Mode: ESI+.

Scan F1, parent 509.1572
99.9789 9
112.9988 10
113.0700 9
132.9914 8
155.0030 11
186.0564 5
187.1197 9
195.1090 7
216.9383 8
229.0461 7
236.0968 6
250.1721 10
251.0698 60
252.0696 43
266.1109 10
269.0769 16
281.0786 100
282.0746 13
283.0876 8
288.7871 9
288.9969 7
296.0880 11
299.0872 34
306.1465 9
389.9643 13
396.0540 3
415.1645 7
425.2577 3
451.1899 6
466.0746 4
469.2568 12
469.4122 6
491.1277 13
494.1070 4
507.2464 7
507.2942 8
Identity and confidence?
C29H26NaO7+; most likely C29H26O7 as [M+Na]+. No structure assigned. This scan alone may not settle the call. Retention time: 9.8 min.
Assigned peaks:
229.0461 C11H10NaO4+
251.0698 C16H11O3+
269.0769 C14H14NaO4+
281.0786 C15H14NaO4+
282.0746 C13H14O7+•
299.0872 C15H16NaO5+

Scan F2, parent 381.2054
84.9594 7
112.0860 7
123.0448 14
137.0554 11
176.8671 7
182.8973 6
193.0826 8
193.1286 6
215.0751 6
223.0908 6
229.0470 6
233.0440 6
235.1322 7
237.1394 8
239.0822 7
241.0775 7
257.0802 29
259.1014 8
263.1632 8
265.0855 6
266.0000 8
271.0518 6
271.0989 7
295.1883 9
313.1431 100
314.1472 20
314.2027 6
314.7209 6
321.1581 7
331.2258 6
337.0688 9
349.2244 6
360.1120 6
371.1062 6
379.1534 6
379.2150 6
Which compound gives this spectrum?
C24H29O4+; most likely C24H28O4 as [M+H]+. No structure assigned. This scan alone may not settle the call. Retention time: 9.9 min.
Assigned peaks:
123.0448 C7H7O2+
235.1322 C14H19O3+
257.0802 C15H13O4+
263.1632 C16H23O3+
265.0855 C17H13O3+
313.1431 C19H21O4+

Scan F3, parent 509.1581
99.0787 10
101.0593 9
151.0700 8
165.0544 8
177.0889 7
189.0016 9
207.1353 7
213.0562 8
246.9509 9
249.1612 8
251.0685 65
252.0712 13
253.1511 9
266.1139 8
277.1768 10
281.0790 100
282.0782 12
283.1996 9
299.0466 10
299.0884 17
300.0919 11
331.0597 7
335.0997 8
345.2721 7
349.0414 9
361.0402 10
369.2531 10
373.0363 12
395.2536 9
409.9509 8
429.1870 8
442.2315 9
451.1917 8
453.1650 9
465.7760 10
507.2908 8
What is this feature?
C29H26NaO7+; most likely C29H26O7 as [M+Na]+. No structure assigned. This scan alone may not settle the call. Retention time: 9.8 min.
Assigned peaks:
101.0593 C5H9O2+
165.0544 C9H9O3+
177.0889 C9H14NaO2+
251.0685 C14H12NaO3+
281.0790 C15H14NaO4+
299.0884 C15H16NaO5+
331.0597 C20H11O5+
453.1650 C27H26NaO5+

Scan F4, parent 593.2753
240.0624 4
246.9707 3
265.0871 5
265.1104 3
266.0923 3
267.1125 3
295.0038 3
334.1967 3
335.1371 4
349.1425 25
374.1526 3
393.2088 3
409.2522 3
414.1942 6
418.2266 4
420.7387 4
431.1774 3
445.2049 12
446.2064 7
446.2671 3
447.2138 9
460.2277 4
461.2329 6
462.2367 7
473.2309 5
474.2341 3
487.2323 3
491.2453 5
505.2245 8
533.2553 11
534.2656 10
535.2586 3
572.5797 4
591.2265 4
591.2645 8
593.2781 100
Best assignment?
Best ion formula, uncertain: C35H37N4O5+. This scan alone may not settle the call. Retention time: 9.8 min.
Assigned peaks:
240.0624 C9H10N3O5+
265.0871 C17H13O3+
265.1104 C17H15NO2+•
266.0923 C15H12N3O2+
267.1125 C16H15N2O2+
335.1371 C20H19N2O3+
349.1425 C22H21O4+
374.1526 C27H20NO+
409.2522 C30H33O+
418.2266 C29H28N3+
445.2049 C31H27NO2+•
446.2064 C26H28N3O4+
460.2277 C32H30NO2+
461.2329 C30H29N4O+
462.2367 C27H32N3O4+
487.2323 C28H31N4O4+
491.2453 C31H31N4O2+
505.2245 C31H29N4O3+
533.2553 C33H33N4O3+
593.2781 C35H37N4O5+ (precursor)

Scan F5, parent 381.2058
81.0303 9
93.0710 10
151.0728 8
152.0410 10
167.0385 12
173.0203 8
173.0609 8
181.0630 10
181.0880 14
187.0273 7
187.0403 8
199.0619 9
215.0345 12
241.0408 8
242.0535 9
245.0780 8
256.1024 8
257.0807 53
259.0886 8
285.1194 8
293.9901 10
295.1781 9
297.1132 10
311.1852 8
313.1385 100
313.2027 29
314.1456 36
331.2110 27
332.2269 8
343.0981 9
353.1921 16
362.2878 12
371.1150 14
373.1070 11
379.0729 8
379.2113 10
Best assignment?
Composition C24H29O4+; not identified further. This scan alone may not settle the call. Much of the strong signal is not assigned to this ion. Retention time: 10.0 min.

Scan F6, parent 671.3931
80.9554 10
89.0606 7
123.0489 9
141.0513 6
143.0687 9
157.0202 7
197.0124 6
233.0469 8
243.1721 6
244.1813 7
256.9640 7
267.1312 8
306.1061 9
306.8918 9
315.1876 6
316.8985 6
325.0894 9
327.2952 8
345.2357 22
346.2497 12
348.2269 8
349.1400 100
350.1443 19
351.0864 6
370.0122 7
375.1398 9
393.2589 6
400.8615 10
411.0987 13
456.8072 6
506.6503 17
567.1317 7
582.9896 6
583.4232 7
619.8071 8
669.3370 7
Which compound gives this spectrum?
C38H51N6O5+; most likely C38H50N6O5 as [M+H]+. No structure assigned. This scan alone may not settle the call. Retention time: 9.9 min.
Assigned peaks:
244.1813 C15H22N3+
346.2497 C20H32N3O2+
348.2269 C19H30N3O3+
349.1400 C18H17N6O2+
351.0864 C21H11N4O2+
375.1398 C16H19N6O5+

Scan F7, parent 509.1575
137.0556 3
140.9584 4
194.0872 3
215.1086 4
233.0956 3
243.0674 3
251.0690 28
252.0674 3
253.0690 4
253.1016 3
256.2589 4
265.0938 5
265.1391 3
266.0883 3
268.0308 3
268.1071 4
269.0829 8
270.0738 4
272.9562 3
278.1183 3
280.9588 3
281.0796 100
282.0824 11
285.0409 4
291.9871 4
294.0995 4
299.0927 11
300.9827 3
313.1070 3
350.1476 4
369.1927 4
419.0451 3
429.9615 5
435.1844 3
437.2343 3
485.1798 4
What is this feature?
C29H26NaO7+; most likely C29H26O7 as [M+Na]+. No structure assigned. This scan alone may not settle the call. Retention time: 9.8 min.
Assigned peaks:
253.0690 C10H14NaO6+
299.0927 C17H15O5+

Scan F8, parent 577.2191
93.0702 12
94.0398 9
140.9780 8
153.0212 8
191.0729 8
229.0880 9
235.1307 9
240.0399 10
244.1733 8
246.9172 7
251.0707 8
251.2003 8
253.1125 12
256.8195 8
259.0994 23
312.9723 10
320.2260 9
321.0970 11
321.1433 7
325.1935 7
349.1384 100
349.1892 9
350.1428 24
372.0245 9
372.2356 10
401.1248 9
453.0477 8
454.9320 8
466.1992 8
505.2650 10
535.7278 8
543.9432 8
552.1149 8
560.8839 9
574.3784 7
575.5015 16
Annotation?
Neutral losses: C12H20O10 to 253.1125. Fragments with one fitting formula: 94.0398 C4H4N3+, 93.0702 C7H9+. Retention time: 10.0 min.

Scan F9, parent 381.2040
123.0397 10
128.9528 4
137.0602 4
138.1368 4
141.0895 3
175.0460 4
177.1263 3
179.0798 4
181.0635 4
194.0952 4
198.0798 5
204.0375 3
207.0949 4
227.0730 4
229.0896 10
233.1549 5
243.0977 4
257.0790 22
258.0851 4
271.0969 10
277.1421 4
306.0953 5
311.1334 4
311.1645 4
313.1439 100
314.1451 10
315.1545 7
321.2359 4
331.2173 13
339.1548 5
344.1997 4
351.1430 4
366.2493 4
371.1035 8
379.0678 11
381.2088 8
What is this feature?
C24H29O4+; most likely C24H28O4 as [M+H]+. No structure assigned. This scan alone may not settle the call. Retention time: 9.9 min.
Assigned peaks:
271.0969 C16H15O4+
277.1421 C16H21O4+
313.1439 C19H21O4+
381.2088 C24H29O4+ (precursor)

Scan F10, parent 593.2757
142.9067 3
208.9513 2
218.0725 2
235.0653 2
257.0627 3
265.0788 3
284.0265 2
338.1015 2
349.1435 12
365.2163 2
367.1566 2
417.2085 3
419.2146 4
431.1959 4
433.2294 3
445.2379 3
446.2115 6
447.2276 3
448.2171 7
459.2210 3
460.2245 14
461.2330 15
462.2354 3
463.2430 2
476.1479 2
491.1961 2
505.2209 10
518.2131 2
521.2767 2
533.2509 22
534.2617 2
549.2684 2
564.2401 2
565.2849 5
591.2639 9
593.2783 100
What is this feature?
Best ion formula, uncertain: C35H37N4O5+. This scan alone may not settle the call. Retention time: 9.8 min.
Assigned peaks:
218.0725 C16H10O+•
338.1015 C19H16NO5+
431.1959 C26H27N2O4+
433.2294 C30H29N2O+
446.2115 C31H28NO2+
447.2276 C27H31N2O4+
459.2210 C32H29NO2+•
461.2330 C30H29N4O+
476.1479 C30H22NO5+
491.1961 C31H27N2O4+
505.2209 C31H29N4O3+
593.2783 C35H37N4O5+ (precursor)

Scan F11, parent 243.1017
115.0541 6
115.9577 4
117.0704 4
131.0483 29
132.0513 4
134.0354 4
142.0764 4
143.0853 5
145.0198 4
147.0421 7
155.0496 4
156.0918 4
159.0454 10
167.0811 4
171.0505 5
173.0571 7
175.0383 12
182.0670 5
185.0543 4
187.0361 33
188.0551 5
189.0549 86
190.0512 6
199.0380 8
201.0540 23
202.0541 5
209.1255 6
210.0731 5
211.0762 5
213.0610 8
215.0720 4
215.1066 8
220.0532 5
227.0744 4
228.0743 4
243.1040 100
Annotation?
Neutral losses: C3H6 to 201.0540, C5H8 to 175.0383. Fragments with one fitting formula: 143.0853 C11H11+, 115.0541 C9H7+. Retention time: 9.8 min.

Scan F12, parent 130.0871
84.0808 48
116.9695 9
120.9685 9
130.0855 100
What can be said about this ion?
Best ion formula, uncertain: C6H12NO2+. This scan alone may not settle the call. Retention time: 10.1 min.
Assigned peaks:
84.0808 C5H10N+
130.0855 C6H12NO2+ (precursor)

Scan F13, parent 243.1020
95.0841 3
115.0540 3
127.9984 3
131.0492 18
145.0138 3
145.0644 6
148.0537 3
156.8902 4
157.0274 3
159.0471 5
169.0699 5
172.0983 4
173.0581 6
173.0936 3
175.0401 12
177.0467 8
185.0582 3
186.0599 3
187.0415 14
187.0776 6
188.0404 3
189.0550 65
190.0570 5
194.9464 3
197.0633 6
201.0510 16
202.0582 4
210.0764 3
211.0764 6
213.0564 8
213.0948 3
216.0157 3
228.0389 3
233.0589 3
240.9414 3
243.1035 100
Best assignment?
Neutral losses: C5H8 to 175.0401. Fragments with one fitting formula: 115.0540 C9H7+. Ranked ion formulas (unconfirmed): C15H15O3+, score 0.28. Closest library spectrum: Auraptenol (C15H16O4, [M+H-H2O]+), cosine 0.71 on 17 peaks; too weak to name it. Retention time: 9.8 min.

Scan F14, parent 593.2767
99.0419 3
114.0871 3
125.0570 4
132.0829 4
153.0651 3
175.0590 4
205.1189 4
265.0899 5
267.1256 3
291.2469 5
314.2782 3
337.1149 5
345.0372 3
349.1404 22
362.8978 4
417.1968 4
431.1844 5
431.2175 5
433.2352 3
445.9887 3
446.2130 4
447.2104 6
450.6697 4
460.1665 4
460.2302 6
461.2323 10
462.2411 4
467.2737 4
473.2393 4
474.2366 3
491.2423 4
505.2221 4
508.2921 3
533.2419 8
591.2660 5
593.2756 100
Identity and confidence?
Best ion formula, uncertain: C35H37N4O5+. This scan alone may not settle the call. Retention time: 9.8 min.
Assigned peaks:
153.0651 C7H9N2O2+
205.1189 C8H17N2O4+
267.1256 C17H17NO2+•
349.1404 C20H19N3O3+•
417.1968 C29H25N2O+
446.2130 C31H28NO2+
460.1665 C29H22N3O3+
474.2366 C28H32N3O4+
491.2423 C31H31N4O2+
505.2221 C31H29N4O3+
533.2419 C34H33N2O4+
593.2756 C35H37N4O5+ (precursor)

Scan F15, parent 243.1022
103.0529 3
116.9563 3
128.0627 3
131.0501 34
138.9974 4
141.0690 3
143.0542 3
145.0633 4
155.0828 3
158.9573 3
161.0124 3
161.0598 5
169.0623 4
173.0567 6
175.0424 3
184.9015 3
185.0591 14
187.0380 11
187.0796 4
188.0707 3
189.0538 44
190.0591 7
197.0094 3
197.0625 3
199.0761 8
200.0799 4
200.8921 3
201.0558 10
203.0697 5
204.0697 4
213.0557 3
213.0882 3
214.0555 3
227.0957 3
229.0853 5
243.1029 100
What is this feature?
Composition C15H15O3+; not identified further. This scan alone may not settle the call. Retention time: 9.8 min.
Assigned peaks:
141.0690 C11H9+
161.0598 C10H9O2+
185.0591 C12H9O2+
187.0380 C11H7O3+
189.0538 C11H9O3+
199.0761 C13H11O2+
203.0697 C12H11O3+
229.0853 C14H13O3+
243.1029 C15H15O3+ (precursor)

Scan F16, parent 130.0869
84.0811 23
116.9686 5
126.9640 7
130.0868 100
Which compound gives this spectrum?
Best ion formula, uncertain: C6H12NO2+. Retention time: 10.1 min.
Assigned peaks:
84.0811 C5H10N+
130.0868 C6H12NO2+ (precursor)

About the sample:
Instrument: maXis 4G
Run type: blank
Method: maXis 4G LC-MS
Dataset: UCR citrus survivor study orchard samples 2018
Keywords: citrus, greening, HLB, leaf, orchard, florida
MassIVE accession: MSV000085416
